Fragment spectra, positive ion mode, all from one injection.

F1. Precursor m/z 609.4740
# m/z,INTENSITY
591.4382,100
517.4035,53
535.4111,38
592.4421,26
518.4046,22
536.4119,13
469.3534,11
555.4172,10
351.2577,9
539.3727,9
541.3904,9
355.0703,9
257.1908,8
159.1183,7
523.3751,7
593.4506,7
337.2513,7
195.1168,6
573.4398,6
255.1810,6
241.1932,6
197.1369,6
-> Likely siloxane background ion. A better scan would help confirm this. Estimated probability 0.93. RT 478 s.

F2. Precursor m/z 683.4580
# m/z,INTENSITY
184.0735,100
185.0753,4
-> Likely siloxane background ion. A better scan would help confirm this. Estimated probability 0.93. RT 501 s.

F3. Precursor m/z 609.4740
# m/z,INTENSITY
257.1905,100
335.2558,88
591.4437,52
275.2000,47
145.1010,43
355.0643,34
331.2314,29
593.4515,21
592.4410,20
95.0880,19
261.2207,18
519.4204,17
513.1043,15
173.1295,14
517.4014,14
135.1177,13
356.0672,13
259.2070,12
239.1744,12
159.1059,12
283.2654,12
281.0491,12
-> Likely siloxane background ion. A better scan would help confirm this. Estimated probability 0.93. RT 538 s.

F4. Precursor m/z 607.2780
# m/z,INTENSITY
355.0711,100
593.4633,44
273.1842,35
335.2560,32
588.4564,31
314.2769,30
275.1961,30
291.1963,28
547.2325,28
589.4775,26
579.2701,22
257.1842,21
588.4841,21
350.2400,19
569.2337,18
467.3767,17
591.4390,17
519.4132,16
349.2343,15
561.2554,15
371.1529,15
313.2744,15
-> Likely siloxane background ion. A better scan would help confirm this. Estimated probability 0.93. RT 544 s.

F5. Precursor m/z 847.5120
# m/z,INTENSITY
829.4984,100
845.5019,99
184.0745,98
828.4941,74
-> Likely siloxane background ion. A better scan would help confirm this. Estimated probability 0.93. RT 579 s.

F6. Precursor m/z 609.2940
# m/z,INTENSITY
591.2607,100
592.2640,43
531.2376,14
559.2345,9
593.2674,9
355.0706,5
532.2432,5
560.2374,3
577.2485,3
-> Likely siloxane background ion. A better scan would help confirm this. Estimated probability 0.88. RT 580 s.

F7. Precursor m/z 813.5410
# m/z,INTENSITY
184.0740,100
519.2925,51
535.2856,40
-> Likely siloxane background ion. A better scan would help confirm this. Estimated probability 0.93. RT 605 s.

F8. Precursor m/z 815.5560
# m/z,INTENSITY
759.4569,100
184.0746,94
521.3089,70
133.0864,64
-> Likely siloxane background ion. A better scan would help confirm this. Estimated probability 0.93. RT 635 s.

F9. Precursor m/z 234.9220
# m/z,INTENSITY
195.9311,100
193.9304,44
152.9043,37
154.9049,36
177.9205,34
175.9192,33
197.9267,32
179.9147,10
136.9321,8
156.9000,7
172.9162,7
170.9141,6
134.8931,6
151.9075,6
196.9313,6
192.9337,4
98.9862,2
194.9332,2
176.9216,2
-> Likely inorganic or metal-containing ion. Estimated probability 0.80. RT 699 s.

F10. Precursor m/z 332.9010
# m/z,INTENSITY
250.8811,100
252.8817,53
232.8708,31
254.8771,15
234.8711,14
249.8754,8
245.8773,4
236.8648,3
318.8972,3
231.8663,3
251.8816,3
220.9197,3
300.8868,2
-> Likely inorganic or metal-containing ion. Estimated probability 0.80. RT 703 s.

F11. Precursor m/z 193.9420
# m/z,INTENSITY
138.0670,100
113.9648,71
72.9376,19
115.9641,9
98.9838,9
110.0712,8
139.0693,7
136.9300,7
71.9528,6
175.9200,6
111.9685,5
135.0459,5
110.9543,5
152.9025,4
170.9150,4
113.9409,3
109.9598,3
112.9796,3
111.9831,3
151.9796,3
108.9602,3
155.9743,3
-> Likely inorganic or metal-containing ion. Estimated probability 0.80. RT 708 s.

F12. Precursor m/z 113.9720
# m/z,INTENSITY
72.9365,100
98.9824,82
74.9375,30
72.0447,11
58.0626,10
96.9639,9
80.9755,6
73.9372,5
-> Likely inorganic or metal-containing ion. Estimated probability 0.80. RT 722 s.

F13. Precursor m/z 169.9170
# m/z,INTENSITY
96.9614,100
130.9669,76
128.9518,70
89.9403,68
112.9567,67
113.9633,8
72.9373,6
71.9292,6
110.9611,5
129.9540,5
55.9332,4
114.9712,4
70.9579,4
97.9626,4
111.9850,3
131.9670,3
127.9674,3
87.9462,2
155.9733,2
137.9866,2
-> Likely inorganic or metal-containing ion. Estimated probability 0.80. RT 729 s.

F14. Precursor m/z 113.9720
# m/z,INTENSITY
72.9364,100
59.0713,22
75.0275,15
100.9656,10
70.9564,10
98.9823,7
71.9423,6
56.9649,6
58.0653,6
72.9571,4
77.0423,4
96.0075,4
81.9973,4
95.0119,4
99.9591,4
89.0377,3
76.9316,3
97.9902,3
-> Likely inorganic or metal-containing ion. A better scan would help confirm this. Estimated probability 0.78. RT 764 s.

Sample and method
Organism: Camellia sinensis
Study design: Interlaboratory comparison of untargeted mass spectrometry data on green tea samples. Tea samples were each analysed in triplicate to assess sources of variability between labs and instruments.
Material: green tea
Dataset: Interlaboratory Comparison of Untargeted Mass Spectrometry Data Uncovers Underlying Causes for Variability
Tags: natural products, green tea, comparison
